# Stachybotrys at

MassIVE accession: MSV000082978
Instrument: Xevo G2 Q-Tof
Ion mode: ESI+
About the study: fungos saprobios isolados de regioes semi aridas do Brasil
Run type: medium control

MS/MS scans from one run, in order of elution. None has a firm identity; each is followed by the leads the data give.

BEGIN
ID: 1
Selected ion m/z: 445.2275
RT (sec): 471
105.068  4
118.090  5
123.115  8
131.089  6 C7H15S+
159.092  4
172.132  4
189.941  4
202.962  75 C4H4NaO6S+
203.963  11
217.154  5
220.973  100 C4H6NaO7S+
221.118  5 C13H17O3+
221.975  12
222.978  7
235.131  12
243.990  9
251.128  4
262.001  9
315.084  10
333.096  47 C12H22NaO7S+ (C8H16 lost)
334.103  5
335.102  9
374.118  5
392.169  4
411.280  5
425.140  5
443.204  16
445.226  17 C20H38NaO7S+ precursor
END
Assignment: Tentatively Docusate, CCCCC(CC)COC(=O)CC(C(=O)OCC(CC)CCCC)S(=O)(=O)O (C20H38O7S, [M+Na]+). Likely class: Fatty Acyls.
Candidates for C20H38O7S [M+Na]+, with the chance of each: Docusate, CCCCC(CC)COC(=O)CC(C(=O)OCC(CC)CCCC)S(=O)(=O)O (60%) | CCC(C)CC(C)(C)OC(=O)CC(C(=O)OC(C)(C)CC(C)CC)S(=O)(=O)O (5%) | CCCCCC(C)(C)OC(=O)CC(C(=O)OC(C)(C)CCCCC)S(=O)(=O)O (4%) | CCCC(C)C(CC)OC(=O)CC(C(=O)OC(CC)C(C)CCC)S(=O)(=O)O (3%) | none of these (28%)

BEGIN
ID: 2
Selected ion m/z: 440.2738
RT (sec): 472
57.070  19 C4H9+
71.086  24 C5H11+
99.008  43 C4H3O3+
101.023  8 C4H5O3+
109.104  10
111.044  5 C6H7O2+
113.132  13 C8H17+
117.019  10
152.983  10
170.057  5
175.080  5
180.979  57 C4H5O6S+
198.059  5 C9H12NO2S+
198.991  100 C4H7O7S+
199.993  5
200.991  12
202.962  5
217.005  7
229.063  5
275.151  5
340.286  5
341.265  30
342.271  8
347.117  5
357.150  6
387.252  5
421.219  8
422.229  7
END
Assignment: Tentative composition C20H42NO7S+. Likely class: Fatty Acyls.
Candidates for C20H38O7S [M+NH4]+, with the chance of each: Docusate, CCCCC(CC)COC(=O)CC(C(=O)OCC(CC)CCCC)S(=O)(=O)O (35%) | 1,4-dioctoxy-1,4-dioxobutane-2-sulfonic acid, CCCCCCCCOC(=O)CC(C(=O)OCCCCCCCC)S(=O)(=O)O (3%) | none of these (62%)

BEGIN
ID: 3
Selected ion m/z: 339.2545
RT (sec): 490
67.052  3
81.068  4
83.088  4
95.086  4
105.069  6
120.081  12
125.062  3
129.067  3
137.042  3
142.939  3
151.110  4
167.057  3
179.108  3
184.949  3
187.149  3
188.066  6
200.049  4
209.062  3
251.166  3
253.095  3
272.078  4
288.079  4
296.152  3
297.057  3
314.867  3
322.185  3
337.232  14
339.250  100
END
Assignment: Low-mass fragments fit 120.081 C8H10N+, 105.069 C8H9+, 95.086 C7H11+. Often a marker: 120.081 (phenylalanine immonium); isomers are possible.

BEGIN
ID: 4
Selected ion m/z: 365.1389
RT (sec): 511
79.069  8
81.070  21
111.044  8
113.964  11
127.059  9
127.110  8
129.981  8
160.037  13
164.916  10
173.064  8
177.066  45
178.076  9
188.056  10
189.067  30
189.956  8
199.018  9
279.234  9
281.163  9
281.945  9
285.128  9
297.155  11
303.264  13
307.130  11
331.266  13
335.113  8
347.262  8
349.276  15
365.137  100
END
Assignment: Formula candidates: C18H25N2O2S2+ (55% of fragment height). Low-mass fragments fit 81.070 C6H9+.

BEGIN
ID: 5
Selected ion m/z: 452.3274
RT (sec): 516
45.033  7 C2H5O+
57.070  10 C4H9+
83.049  8 C5H7O+
89.060  29 C4H9O2+
101.096  11 C6H13O+
107.070  15 C4H11O3+
109.103  8
111.043  30 C6H7O2+
145.121  67 C8H17O2+
155.070  100 C8H11O3+
156.073  8
157.086  22 C8H13O3+
158.090  8
163.132  78 C8H19O3+
164.138  10
173.079  13
174.056  8 C10H8NO2+
217.108  41 C10H17O5+
218.109  9
255.159  50
261.133  10
273.171  33
274.173  9
291.181  12 C14H27O6+ (C8H19NO2 lost)
313.273  16 C19H37O3+ (C3H9NO5 lost)
317.196  71
318.199  21
435.290  16
END
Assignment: Tentatively Bis[2-(2-butoxyethoxy)ethyl] hexandioate, CCCCOCCOCCOC(=O)CCCCC(=O)OCCOCCOCCCC (C22H42O8, [M+NH4]+).
Candidates for C22H42O8 [M+NH4]+, with the chance of each: Bis[2-(2-butoxyethoxy)ethyl] hexandioate, CCCCOCCOCCOC(=O)CCCCC(=O)OCCOCCOCCCC (69%) | bis[2-[2-(2-methylpropoxy)ethoxy]ethyl] hexanedioate, CC(C)COCCOCCOC(=O)CCCCC(=O)OCCOCCOCC(C)C (7%) | bis[2-(2-butoxyethoxy)ethyl] 3-methylpentanedioate, CCCCOCCOCCOC(=O)CC(C)CC(=O)OCCOCCOCCCC (3%) | none of these (21%)

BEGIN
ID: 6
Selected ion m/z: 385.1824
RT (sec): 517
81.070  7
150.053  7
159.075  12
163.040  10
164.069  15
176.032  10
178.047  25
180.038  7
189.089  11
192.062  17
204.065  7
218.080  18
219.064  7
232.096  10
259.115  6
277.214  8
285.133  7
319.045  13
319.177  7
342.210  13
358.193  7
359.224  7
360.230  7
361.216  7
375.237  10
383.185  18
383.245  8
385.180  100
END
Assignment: Low-mass fragments fit 81.070 C6H9+.

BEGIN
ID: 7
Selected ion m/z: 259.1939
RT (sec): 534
55.054  9 C4H7+
55.936  11
83.049  19 C5H7O+ (C9H20O3 lost)
86.096  9
88.038  9
91.052  11
101.060  44 C5H9O2+ (C9H18O2 lost)
102.012  7
108.956  8
111.044  100 C6H7O2+ (C8H20O2 lost)
112.044  7
118.919  8
120.081  7
120.943  10
129.053  76 C6H9O3+ (C8H18O lost)
130.053  18
133.090  11
136.870  10
146.960  9
147.068  18
152.963  8
156.138  11
164.971  8
185.119  15
186.920  8
213.969  9
219.944  9
259.197  7
END
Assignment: Tentatively dibutyladipate, CCCCOC(=O)CCCCC(=O)OCCCC (C14H26O4, [M+H]+). Likely class: Fatty Acyls.
Candidates for C14H26O4 [M+H]+, with the chance of each: dibutyladipate, CCCCOC(=O)CCCCC(=O)OCCCC (58%) | Diisobutyl adipate, CC(C)COC(=O)CCCCC(=O)OCC(C)C (9%) | 1-O-butyl 6-O-(2-methylpropyl) hexanedioate, CCCCOC(=O)CCCCC(=O)OCC(C)C (6%) | none of these (27%)

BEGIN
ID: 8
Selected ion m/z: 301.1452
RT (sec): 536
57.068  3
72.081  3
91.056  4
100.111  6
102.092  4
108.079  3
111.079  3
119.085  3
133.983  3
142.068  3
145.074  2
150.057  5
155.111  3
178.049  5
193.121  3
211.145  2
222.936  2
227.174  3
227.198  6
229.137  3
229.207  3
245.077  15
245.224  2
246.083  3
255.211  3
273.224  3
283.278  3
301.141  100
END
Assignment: Ion formula C16H22NaO4+; adduct and structure open. This scan alone may not settle the call.

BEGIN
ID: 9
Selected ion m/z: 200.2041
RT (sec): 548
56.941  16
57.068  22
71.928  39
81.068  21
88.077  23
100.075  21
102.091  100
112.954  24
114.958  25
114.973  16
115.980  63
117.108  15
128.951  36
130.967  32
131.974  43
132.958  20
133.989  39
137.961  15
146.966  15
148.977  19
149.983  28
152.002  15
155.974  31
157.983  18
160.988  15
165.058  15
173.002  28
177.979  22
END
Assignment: Tentative composition C12H26NO+. This scan alone may not settle the call.

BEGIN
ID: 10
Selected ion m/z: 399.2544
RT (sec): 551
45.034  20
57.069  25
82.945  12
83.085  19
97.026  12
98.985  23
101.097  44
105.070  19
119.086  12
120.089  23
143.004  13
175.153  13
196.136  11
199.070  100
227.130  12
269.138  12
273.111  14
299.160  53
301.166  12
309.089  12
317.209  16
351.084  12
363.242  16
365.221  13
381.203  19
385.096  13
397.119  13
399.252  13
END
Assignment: Ion formula C18H40O7P+; adduct and structure open. Much of the strong signal is not assigned to this ion.

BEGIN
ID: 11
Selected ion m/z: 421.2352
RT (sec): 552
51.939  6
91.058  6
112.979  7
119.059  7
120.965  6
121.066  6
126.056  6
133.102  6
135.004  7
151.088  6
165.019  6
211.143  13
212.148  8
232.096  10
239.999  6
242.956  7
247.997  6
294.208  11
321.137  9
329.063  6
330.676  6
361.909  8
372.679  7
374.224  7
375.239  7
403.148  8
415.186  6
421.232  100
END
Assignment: Tentative composition C18H39NaO7P+. This scan alone may not settle the call.

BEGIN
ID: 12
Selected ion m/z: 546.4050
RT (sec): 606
45.033  5 C2H5O+
57.068  5
71.086  7 C5H11+
85.102  7 C6H13+
87.044  4 C4H7O2+
89.060  14
93.072  4
121.064  15 C8H9O+
122.069  6
123.118  5 C9H15+
133.085  15
135.118  5 C10H15+
147.080  4 C10H11O+
149.094  6
165.090  8 C10H13O2+
177.110  13
178.115  4
247.205  18 C17H27O+
279.159  4 C16H23O4+
291.232  16 C19H31O2+
315.184  4
317.244  4
335.262  5
377.264  4
403.231  27 C20H35O8+ (C9H21N lost)
529.372  93 C29H53O8+ (NH3 lost)
530.375  25
546.399  100 C29H56NO8+ precursor
END
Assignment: Tentative composition C29H56NO8+.
Candidates for C29H52O8 [M+NH4]+, with the chance of each: CCCCCCCCCc1ccc(OCCOCCOCCOCCOCCOCCOCCO)cc1 (30%) | none of these (70%)

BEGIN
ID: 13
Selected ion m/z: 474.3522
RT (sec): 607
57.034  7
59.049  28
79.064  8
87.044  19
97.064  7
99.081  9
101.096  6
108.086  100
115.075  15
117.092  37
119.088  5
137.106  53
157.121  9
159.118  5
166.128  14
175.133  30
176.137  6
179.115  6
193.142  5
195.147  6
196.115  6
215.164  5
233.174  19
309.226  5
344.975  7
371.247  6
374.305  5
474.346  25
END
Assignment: Low-mass fragments fit 117.092 C6H13O2+, 99.081 C6H11O+, 87.044 C4H7O2+, 59.049 C3H7O+, 57.034 C3H5O+.

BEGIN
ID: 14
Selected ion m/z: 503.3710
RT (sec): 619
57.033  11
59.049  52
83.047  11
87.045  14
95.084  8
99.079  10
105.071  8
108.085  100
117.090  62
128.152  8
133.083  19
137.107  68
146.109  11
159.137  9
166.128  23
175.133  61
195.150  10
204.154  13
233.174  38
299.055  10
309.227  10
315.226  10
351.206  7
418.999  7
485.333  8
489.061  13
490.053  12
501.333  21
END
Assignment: Low-mass fragments fit 137.107 C8H13N2+, 87.045 C4H7O2+, 59.049 C3H7O+, 57.033 C3H5O+.

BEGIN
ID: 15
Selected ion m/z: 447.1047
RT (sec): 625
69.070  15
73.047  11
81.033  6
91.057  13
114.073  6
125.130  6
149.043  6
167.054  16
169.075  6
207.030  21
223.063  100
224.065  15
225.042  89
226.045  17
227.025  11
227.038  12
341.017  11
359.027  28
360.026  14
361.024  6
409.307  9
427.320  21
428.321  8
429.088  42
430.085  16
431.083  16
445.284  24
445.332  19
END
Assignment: Likely siloxane background ion.

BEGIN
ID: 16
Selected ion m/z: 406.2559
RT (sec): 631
91.054  8 C7H7+
108.044  3
119.085  13 C9H11+
120.087  3
129.070  2
178.076  3
181.088  2
196.111  65 C14H14N+
197.114  9
390.221  10 C29H28N+ (CH4 lost)
391.221  3
406.251  100 C30H32N+ precursor
END
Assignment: Likely diAMS, CC(C)(c1ccccc1)c1ccc(Nc2ccc(C(C)(C)c3ccccc3)cc2)cc1 (C30H31N, [M+H]+).
Candidates for C30H31N [M+H]+, with the chance of each: diAMS, CC(C)(c1ccccc1)c1ccc(Nc2ccc(C(C)(C)c3ccccc3)cc2)cc1 (80%) | none of these (20%)

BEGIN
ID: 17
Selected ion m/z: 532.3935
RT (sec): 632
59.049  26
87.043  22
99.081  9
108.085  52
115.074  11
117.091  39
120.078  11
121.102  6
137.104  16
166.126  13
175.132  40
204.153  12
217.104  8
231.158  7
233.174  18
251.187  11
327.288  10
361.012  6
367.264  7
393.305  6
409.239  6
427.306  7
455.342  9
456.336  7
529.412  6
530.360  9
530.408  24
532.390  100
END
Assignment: Low-mass fragments fit 121.102 C9H13+, 99.081 C6H11O+, 87.043 C4H7O2+, 59.049 C3H7O+.

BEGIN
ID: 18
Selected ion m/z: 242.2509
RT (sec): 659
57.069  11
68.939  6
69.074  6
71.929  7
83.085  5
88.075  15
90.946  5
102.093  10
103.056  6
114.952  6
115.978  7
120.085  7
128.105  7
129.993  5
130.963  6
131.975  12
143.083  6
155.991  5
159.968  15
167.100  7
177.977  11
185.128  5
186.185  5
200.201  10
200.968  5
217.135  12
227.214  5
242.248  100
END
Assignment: Tentative composition C15H32NO+.

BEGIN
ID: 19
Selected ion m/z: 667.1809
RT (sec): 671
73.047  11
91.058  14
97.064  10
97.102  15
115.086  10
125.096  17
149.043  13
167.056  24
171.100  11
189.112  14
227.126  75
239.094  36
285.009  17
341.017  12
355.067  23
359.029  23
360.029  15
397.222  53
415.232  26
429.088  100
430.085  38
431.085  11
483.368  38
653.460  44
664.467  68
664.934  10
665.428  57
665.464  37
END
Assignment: Likely siloxane background ion. This scan alone may not settle the call.
